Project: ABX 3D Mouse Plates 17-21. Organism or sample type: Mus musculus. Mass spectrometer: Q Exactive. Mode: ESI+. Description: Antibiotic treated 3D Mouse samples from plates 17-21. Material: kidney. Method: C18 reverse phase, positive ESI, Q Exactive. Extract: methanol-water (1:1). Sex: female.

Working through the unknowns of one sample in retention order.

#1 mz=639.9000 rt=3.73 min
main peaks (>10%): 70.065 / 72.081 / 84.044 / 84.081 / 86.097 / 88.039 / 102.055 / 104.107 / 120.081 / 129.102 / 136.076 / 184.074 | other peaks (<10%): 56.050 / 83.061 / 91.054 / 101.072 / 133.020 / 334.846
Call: By mass alone: 136.076 C8H10NO+, 129.102 C6H13N2O+, 120.081 C8H10N+, 104.107 C5H14NO+, 102.055 C4H8NO2+, 91.054 C7H7+, 88.039 C3H6NO2+, 86.097 C5H12N+, 84.081 C5H10N+, 84.044 C4H6NO+, 83.061 C4H7N2+, 72.081 C4H10N+, 70.065 C4H8N+, 56.050 C3H6N+. Commonly read as 120.081 (phenylalanine immonium), 84.081 (lysine or pipecolate immonium), 84.044 (glutamate or glutamine fragment), though other structures fit. No formula scored well. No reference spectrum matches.

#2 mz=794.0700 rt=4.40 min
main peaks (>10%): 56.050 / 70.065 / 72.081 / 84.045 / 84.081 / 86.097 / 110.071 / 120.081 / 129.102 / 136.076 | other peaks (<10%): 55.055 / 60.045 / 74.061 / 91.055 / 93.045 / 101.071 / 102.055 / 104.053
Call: By mass alone: 129.102 C6H13N2O+, 120.081 C8H10N+, 110.071 C5H8N3+, 102.055 C4H8NO2+, 101.071 C4H9N2O+, 93.045 C5H5N2+, 91.055 C7H7+, 86.097 C5H12N+, 84.081 C5H10N+, 84.045 C4H6NO+, 72.081 C4H10N+, 70.065 C4H8N+, 60.045 C2H6NO+, 56.050 C3H6N+. Commonly read as 120.081 (phenylalanine immonium), 110.071 (histidine immonium), 86.097 (leucine or isoleucine immonium), though other structures fit. No formula scored well. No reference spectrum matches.

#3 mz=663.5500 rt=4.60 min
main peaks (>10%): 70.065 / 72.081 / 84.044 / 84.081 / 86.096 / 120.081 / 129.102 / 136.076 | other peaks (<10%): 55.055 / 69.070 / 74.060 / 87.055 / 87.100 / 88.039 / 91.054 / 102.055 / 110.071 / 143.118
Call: By mass alone: 143.118 C7H15N2O+, 136.076 C8H10NO+, 129.102 C6H13N2O+, 120.081 C8H10N+, 110.071 C5H8N3+, 102.055 C4H8NO2+, 91.054 C7H7+, 88.039 C3H6NO2+, 87.055 C3H7N2O+, 86.096 C5H12N+, 84.081 C5H10N+, 84.044 C4H6NO+, 74.060 C3H8NO+, 72.081 C4H10N+, 70.065 C4H8N+, 69.070 C5H9+, 55.055 C4H7+. Commonly read as 136.076 (tyrosine immonium), 120.081 (phenylalanine immonium), 84.081 (lysine or pipecolate immonium), though other structures fit. Formula candidates: C36H75N2O8+, score 0.28. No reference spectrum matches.
